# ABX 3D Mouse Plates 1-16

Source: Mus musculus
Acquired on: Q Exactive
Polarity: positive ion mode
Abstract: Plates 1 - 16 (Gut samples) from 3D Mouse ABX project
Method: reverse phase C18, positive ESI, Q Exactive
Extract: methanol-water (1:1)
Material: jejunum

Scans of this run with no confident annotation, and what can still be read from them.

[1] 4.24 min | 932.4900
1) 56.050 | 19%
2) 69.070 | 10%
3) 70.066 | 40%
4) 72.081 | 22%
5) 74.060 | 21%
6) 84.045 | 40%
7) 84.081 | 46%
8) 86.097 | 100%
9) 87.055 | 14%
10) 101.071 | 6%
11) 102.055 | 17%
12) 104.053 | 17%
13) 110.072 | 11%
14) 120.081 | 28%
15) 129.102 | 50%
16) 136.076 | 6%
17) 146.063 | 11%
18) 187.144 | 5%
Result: Fragments with one fitting formula: 136.076 C8H10NO+, 120.081 C8H10N+, 110.072 C5H8N3+, 102.055 C4H8NO2+, 101.071 C4H9N2O+, 87.055 C3H7N2O+, 86.097 C5H12N+, 84.081 C5H10N+, 84.045 C4H6NO+, 74.060 C3H8NO+, 72.081 C4H10N+, 70.066 C4H8N+, 69.070 C5H9+, 56.050 C3H6N+. Often a marker: 120.081 (phenylalanine immonium), 86.097 (leucine or isoleucine immonium), 84.081 (lysine or pipecolate immonium); isomers are possible.

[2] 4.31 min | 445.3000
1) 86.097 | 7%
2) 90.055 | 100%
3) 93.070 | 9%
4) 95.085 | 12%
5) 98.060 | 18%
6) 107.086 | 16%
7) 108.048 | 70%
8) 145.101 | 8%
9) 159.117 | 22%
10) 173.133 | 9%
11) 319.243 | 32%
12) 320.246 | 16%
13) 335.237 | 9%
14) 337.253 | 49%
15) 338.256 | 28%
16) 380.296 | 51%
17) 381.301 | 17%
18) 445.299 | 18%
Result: Fragments with one fitting formula: 173.133 C13H17+, 159.117 C12H15+, 145.101 C11H13+, 107.086 C8H11+, 98.060 C5H8NO+, 95.085 C7H11+, 93.070 C7H9+, 90.055 C3H8NO2+, 86.097 C5H12N+.

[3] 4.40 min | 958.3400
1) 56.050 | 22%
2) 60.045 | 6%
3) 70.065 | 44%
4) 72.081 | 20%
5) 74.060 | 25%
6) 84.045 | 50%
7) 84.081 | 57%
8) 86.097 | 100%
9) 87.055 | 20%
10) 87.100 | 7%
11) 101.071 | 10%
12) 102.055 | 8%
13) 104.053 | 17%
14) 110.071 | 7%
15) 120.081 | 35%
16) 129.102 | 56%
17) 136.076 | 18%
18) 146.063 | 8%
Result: Fragments with one fitting formula: 136.076 C8H10NO+, 120.081 C8H10N+, 110.071 C5H8N3+, 102.055 C4H8NO2+, 101.071 C4H9N2O+, 87.055 C3H7N2O+, 86.097 C5H12N+, 84.081 C5H10N+, 84.045 C4H6NO+, 74.060 C3H8NO+, 72.081 C4H10N+, 70.065 C4H8N+, 60.045 C2H6NO+, 56.050 C3H6N+. Often a marker: 136.076 (tyrosine immonium), 120.081 (phenylalanine immonium), 86.097 (leucine or isoleucine immonium); isomers are possible.

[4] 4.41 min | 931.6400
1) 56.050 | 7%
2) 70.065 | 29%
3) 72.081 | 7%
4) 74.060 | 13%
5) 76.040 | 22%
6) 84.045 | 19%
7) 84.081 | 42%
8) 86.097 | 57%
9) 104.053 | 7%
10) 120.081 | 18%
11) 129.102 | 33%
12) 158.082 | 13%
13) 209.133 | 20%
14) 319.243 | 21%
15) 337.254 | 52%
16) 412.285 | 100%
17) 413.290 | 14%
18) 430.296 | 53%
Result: Fragments with one fitting formula: 158.082 C7H12NO3+, 120.081 C8H10N+, 86.097 C5H12N+, 84.081 C5H10N+, 84.045 C4H6NO+, 76.040 C2H6NO2+, 74.060 C3H8NO+, 72.081 C4H10N+, 70.065 C4H8N+, 56.050 C3H6N+. Often a marker: 120.081 (phenylalanine immonium), 86.097 (leucine or isoleucine immonium), 84.081 (lysine or pipecolate immonium); isomers are possible.

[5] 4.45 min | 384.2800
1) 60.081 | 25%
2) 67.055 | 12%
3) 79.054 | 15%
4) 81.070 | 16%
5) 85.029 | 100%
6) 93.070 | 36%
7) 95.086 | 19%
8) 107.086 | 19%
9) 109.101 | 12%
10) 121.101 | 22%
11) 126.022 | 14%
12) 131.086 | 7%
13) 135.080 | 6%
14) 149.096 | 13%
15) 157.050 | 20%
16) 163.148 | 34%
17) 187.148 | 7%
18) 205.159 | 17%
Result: Fragments with one fitting formula: 163.148 C12H19+, 157.050 C7H9O4+, 149.096 C10H13O+, 135.080 C9H11O+, 131.086 C10H11+, 121.101 C9H13+, 109.101 C8H13+, 107.086 C8H11+, 95.086 C7H11+, 93.070 C7H9+, 85.029 C4H5O2+, 81.070 C6H9+, 79.054 C6H7+, 67.055 C5H7+, 60.081 C3H10N+. Often a marker: 85.029 (the acylcarnitine marker); isomers are possible.

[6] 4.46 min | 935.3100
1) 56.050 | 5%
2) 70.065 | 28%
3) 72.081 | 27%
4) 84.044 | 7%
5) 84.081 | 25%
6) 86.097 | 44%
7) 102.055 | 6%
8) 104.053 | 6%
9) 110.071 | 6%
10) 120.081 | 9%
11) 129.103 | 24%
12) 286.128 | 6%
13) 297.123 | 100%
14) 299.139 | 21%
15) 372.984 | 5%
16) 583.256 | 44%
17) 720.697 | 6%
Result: Fragments with one fitting formula: 120.081 C8H10N+, 110.071 C5H8N3+, 102.055 C4H8NO2+, 86.097 C5H12N+, 84.081 C5H10N+, 84.044 C4H6NO+, 72.081 C4H10N+, 70.065 C4H8N+, 56.050 C3H6N+. Often a marker: 86.097 (leucine or isoleucine immonium), 84.081 (lysine or pipecolate immonium), 70.065 (proline immonium); isomers are possible.

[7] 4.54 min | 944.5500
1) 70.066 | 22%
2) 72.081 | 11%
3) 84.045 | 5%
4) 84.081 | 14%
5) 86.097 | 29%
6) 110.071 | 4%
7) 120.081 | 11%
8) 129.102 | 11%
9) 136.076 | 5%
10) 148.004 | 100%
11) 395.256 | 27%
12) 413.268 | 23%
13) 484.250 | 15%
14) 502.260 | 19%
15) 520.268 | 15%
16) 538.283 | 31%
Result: Fragments with one fitting formula: 136.076 C8H10NO+, 120.081 C8H10N+, 86.097 C5H12N+, 84.081 C5H10N+, 72.081 C4H10N+, 70.066 C4H8N+. Often a marker: 86.097 (leucine or isoleucine immonium), 70.066 (proline immonium); isomers are possible.

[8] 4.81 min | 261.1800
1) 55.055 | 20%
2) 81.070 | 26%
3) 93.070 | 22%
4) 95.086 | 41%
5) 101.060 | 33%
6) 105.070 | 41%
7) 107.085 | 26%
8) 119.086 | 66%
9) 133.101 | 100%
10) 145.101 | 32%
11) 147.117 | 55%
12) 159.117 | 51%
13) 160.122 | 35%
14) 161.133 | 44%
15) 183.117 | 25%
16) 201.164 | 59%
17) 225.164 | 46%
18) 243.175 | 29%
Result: Fragments with one fitting formula: 101.060 C5H9O2+, 95.086 C7H11+, 81.070 C6H9+, 55.055 C4H7+.
